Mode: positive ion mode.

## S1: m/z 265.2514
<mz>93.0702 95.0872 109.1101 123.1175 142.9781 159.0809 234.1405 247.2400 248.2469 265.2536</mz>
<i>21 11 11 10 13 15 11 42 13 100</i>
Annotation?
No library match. Formula: undetermined. Mass differences fit H2O to 247.2400. By mass alone: 93.0702 C7H9+. Observed at 8.6 min.

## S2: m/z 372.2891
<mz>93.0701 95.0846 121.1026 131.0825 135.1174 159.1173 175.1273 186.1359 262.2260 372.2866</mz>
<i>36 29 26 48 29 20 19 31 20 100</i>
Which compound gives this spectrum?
Composition C24H38NO2+; not identified further. Observed at 8.6 min.

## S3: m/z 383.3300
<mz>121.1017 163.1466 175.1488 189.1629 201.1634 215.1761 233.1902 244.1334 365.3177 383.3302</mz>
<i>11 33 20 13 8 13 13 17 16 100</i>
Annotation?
Composition C27H43O+; not identified further. Observed at 8.6 min.

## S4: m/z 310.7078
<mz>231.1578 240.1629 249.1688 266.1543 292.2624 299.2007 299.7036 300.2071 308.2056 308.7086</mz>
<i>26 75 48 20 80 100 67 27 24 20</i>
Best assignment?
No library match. Formula: undetermined. Observed at 8.6 min.

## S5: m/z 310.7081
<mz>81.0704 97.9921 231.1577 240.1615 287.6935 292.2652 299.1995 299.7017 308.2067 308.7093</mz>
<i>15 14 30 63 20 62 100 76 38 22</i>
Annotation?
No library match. Formula: undetermined. By mass alone: 81.0704 C6H9+. Observed at 8.6 min.

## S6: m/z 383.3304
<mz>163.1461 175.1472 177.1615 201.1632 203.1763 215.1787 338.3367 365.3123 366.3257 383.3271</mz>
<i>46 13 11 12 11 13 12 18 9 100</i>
<ion>"C12H19+" "C13H19+" "C13H21+" "C15H21+" "" "C16H23+" "" "" "C27H42+•" "C27H43O+ (precursor)"</ion>
Annotation?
Tentative composition C27H43O+. Confidence 0.62. Observed at 8.7 min.

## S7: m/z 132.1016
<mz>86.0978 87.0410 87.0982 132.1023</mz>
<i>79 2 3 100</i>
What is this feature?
Tentative composition C6H14NO2+. A better scan would help confirm this. Observed at 8.7 min.

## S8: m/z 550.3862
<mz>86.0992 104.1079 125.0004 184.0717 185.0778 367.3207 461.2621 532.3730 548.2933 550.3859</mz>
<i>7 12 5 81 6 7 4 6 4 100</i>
<ion>"" "" "" "C5H15NO4P+" "" "" "" "C28H55NO6P+" "" "C28H57NO7P+ (precursor)"</ion>
Annotation?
Tentatively the lipid LPC 20:1 (C28H56NO7P, [M+H]+). A better scan would help confirm this. Confidence 0.69. Observed at 8.7 min.

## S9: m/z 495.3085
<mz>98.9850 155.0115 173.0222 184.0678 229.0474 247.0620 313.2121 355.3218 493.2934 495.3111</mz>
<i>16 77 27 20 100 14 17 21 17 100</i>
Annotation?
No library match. Formula: undetermined. Observed at 8.8 min.

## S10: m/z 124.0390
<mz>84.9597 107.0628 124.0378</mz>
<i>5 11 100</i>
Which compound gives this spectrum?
Tentative composition C6H6NO2+. Observed at 8.8 min.

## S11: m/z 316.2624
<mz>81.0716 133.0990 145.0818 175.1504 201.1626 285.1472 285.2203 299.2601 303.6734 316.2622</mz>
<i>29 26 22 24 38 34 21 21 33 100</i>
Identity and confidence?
Tentative composition C21H34NO+. Much of the strong signal is not assigned to this ion. Observed at 8.8 min.

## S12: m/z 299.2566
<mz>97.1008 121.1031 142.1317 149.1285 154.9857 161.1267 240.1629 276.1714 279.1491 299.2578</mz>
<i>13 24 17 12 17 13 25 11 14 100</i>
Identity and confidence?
Tentative composition C18H35O3+. Much of the strong signal is not assigned to this ion. Observed at 8.8 min.

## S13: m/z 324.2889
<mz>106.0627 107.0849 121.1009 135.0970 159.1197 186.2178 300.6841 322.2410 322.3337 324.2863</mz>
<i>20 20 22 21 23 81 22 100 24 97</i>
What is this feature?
Tentative composition C20H38NO2+. Much of the strong signal is not assigned to this ion. Observed at 8.8 min.

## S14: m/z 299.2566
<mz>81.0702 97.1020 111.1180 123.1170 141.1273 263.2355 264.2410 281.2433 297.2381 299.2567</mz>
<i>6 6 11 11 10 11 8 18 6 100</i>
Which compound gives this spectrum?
Composition C18H35O3+; not identified further. A better scan would help confirm this. Observed at 8.8 min.

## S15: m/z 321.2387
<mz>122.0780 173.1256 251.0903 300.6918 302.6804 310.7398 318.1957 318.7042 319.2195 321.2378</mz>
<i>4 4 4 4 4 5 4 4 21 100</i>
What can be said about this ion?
Composition C18H34NaO3+; not identified further. This ion alone may not settle the call. Observed at 8.9 min.

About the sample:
Source: Mus musculus
Mass spectrometer: maXis
Preparation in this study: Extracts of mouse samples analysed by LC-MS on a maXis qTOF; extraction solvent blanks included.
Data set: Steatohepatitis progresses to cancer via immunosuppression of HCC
